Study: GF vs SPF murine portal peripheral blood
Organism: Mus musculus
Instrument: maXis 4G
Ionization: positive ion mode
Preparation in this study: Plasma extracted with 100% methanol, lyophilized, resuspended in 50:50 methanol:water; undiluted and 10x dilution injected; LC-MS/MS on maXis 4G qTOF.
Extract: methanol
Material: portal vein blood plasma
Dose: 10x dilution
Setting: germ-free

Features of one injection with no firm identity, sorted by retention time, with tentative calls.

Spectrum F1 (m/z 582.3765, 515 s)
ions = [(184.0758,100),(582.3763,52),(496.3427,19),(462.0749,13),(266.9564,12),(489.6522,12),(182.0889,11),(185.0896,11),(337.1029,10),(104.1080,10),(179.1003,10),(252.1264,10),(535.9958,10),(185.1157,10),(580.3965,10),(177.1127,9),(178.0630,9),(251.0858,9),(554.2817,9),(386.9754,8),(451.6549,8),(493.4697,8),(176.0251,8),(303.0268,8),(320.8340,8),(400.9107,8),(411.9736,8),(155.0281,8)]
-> Best ion formula, uncertain: C28H57NO9P+. Estimated probability 0.69.
Assigned peaks: m/z 104.1080 C5H14NO+; m/z 177.1127 C8H17O4+; m/z 178.0630 C6H13NO3P+; m/z 184.0758 C12H10NO+; m/z 496.3427 C24H51NO7P+ (loss of C4H6O2); m/z 582.3763 C28H57NO9P+ (precursor)

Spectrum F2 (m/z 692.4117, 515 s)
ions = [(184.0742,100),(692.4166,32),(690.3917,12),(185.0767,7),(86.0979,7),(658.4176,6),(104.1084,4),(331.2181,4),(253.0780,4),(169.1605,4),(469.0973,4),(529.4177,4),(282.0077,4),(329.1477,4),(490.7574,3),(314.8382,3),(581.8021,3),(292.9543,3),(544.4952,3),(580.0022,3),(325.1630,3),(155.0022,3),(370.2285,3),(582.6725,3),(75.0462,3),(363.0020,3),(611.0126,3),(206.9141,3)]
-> C34H63NO11P+; most likely C34H62NO11P as [M+H]+. No structure assigned. Class: Glycerophospholipids. A better scan would help confirm this. Estimated probability 0.82.
Assigned peaks: m/z 104.1084 C5H14NO+; m/z 184.0742 C5H15NO4P+; m/z 692.4166 C34H63NO11P+ (precursor)

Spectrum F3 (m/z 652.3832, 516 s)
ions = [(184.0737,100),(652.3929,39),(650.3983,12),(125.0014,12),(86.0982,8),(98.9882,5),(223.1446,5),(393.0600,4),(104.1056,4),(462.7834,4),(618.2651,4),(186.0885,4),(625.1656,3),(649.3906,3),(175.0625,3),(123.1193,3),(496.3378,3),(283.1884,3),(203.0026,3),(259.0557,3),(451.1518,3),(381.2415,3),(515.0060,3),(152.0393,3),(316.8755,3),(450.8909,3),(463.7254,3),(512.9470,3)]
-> Best ion formula, uncertain: C31H59NO11P+.
Assigned peaks: m/z 125.0014 C2H6O4P+; m/z 184.0737 C5H15NO4P+

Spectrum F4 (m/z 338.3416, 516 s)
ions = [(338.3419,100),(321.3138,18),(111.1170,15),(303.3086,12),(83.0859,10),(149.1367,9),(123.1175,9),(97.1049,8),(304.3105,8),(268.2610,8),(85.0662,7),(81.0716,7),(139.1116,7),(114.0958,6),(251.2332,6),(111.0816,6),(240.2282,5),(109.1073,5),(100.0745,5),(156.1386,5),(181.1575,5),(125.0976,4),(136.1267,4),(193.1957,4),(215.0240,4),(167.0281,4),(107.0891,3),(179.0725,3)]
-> The ion is C22H44NO+. A better scan would help confirm this.

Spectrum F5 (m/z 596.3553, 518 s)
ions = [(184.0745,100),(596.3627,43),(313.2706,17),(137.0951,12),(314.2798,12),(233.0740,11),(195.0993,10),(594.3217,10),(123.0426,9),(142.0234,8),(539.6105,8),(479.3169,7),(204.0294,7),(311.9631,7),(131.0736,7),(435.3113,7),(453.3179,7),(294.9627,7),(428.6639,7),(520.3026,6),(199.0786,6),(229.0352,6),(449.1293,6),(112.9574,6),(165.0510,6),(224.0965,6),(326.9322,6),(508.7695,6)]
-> Best ion formula, uncertain: C28H55NO10P+. A better scan would help confirm this. Estimated probability 0.70.
Assigned peaks: m/z 184.0745 C5H15NO4P+; m/z 204.0294 C10H6NO4+; m/z 229.0352 C9H9O7+; m/z 435.3113 C26H43O5+ (loss of C2H12NO5P); m/z 453.3179 C26H46O4P+ (loss of C2H9NO6); m/z 479.3169 C24H48O7P+ (loss of C4H7NO3); m/z 520.3026 C25H47NO8P+ (loss of C3H8O2); m/z 596.3627 C28H55NO10P+ (precursor)

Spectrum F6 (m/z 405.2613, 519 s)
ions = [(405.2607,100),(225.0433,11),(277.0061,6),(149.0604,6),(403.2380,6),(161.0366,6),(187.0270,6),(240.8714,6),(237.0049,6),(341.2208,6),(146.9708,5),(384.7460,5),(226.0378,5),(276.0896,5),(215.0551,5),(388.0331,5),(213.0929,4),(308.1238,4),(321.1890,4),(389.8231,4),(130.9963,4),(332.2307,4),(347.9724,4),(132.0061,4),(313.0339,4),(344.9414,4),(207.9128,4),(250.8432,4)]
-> Best ion formula, uncertain: C22H38NaO5+. Another ion of the same compound would help confirm this.

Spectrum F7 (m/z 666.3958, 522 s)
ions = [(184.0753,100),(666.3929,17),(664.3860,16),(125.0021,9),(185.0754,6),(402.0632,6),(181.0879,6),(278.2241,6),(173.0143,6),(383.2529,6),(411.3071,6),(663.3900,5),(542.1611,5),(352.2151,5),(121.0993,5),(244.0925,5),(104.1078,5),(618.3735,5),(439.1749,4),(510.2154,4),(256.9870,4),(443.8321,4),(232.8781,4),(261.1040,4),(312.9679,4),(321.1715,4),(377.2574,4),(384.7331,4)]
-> Probably PC 24:2;O3, C32H60NO11P, as [M+H]+. Estimated probability 0.83.
Assigned peaks: m/z 104.1078 C5H14NO+; m/z 181.0879 C10H13O3+; m/z 184.0753 C5H15NO4P+; m/z 256.9870 C9H6O7P+; m/z 321.1715 C18H25O5+; m/z 352.2151 C19H30NO5+; m/z 439.1749 C18H32O10P+; m/z 510.2154 C21H37NO11P+ (loss of C11H24)

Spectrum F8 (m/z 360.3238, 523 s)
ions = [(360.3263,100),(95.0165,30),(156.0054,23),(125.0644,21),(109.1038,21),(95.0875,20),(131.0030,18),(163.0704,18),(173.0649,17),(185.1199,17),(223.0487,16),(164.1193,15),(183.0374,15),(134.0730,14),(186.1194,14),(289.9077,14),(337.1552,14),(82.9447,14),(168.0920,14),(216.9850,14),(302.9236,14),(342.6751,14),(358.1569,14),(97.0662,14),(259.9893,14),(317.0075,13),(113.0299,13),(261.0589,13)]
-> The ion is C22H43NNaO+. Another ion of the same compound would help confirm this. Much of the strong signal is not assigned to this ion.

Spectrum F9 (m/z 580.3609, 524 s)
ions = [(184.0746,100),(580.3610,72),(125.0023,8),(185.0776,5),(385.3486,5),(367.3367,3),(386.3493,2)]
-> C28H55NO9P+; most likely C28H54NO9P as [M+H]+. No structure assigned. Class: Glycerophospholipids. Estimated probability 0.90.
Assigned peaks: m/z 184.0746 C5H15NO4P+; m/z 385.3486 C27H45O+ (loss of CH10NO8P); m/z 580.3610 C28H55NO9P+ (precursor)

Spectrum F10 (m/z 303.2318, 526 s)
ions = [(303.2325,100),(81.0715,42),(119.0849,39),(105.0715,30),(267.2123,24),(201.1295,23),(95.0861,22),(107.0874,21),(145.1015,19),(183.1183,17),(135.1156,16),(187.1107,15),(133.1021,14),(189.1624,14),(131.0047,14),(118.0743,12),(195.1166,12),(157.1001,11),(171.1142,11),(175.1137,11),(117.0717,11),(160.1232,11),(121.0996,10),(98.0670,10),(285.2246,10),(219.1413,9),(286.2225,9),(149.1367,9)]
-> The ion is C20H31O2+. A better scan would help confirm this.

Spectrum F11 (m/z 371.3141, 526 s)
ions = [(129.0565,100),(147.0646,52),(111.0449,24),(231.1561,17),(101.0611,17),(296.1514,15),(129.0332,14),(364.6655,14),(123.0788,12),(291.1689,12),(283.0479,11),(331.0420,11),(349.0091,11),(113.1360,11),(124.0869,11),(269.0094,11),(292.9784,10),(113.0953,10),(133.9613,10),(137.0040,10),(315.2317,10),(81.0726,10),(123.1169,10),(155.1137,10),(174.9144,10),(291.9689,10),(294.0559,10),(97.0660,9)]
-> Best ion formula, uncertain: C22H43O4+. Much of the strong signal is not assigned to this ion.

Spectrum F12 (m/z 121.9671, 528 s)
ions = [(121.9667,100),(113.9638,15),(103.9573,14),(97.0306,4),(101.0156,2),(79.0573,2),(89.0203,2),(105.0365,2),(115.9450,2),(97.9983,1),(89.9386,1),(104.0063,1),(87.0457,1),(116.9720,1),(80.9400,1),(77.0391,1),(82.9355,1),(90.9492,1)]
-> Reads as inorganic or metal-containing ion. Estimated probability 0.80.

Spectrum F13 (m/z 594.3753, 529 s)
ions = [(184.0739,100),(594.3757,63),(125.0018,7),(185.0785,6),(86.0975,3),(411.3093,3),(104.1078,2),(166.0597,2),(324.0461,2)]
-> A weak lead: PC 21:1;O, C29H56NO9P, [M+H]+. Estimated probability 0.52.
Assigned peaks: m/z 184.0739 C5H15NO4P+; m/z 594.3757 C29H57NO9P+ (precursor)

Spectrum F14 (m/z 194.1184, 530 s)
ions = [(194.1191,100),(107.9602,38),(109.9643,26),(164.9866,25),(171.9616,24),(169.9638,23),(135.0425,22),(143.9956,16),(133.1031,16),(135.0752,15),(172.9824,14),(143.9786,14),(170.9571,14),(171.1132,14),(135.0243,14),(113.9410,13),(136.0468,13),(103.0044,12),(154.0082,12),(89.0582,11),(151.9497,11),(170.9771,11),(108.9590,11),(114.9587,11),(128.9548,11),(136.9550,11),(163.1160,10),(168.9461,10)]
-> Best ion formula, uncertain: C11H16NO2+. A better scan would help confirm this. Much of the strong signal is not assigned to this ion.

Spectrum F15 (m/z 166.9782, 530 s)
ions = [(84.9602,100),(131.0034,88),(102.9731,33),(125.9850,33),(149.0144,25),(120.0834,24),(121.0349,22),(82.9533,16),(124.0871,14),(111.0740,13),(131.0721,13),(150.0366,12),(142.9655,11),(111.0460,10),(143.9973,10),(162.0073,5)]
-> Likely iron adduct ion: FeC6H7O2+. Estimated probability 0.64.

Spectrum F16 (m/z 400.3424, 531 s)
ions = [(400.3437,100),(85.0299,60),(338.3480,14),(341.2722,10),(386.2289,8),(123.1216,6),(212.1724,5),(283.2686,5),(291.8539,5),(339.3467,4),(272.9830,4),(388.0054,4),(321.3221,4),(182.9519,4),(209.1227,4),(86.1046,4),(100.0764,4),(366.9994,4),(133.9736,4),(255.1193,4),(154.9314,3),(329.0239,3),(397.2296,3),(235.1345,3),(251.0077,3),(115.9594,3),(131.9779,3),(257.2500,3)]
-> The ion is C23H46NO4+.

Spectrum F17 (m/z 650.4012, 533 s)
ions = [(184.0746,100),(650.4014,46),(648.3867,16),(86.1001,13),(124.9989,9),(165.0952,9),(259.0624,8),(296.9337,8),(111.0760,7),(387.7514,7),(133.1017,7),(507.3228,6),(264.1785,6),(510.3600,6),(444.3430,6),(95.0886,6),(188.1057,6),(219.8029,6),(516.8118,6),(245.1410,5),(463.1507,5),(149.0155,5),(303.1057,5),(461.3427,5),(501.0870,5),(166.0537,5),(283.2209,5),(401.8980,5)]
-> Best ion formula, uncertain: C32H61NO10P+. Class: Glycerophospholipids. Estimated probability 0.71.
Assigned peaks: m/z 133.1017 C10H13+; m/z 184.0746 C5H15NO4P+; m/z 245.1410 C12H21O5+; m/z 259.0624 C14H11O5+; m/z 461.3427 C25H50O5P+ (loss of C7H11NO5); m/z 507.3228 C29H48O5P+ (loss of C3H13NO5); m/z 510.3600 C25H53NO7P+ (loss of C7H8O3); m/z 650.4014 C32H61NO10P+ (precursor)

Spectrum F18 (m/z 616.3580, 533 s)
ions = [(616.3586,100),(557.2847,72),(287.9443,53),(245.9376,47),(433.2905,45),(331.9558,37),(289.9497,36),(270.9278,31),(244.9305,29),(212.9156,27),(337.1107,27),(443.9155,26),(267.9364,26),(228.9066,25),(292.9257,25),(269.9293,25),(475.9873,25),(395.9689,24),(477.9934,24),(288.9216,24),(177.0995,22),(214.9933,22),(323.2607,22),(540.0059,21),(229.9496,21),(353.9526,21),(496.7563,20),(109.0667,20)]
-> Best ion formula, uncertain: C29H56NNaO9P+. A better scan would help confirm this.

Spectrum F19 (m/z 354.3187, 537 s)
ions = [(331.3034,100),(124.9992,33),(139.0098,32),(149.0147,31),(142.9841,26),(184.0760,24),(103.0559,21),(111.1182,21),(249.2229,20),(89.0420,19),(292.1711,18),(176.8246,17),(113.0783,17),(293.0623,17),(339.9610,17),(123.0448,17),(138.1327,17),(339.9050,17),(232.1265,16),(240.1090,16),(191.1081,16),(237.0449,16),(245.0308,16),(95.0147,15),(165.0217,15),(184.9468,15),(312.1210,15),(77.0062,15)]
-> No confident match or formula.
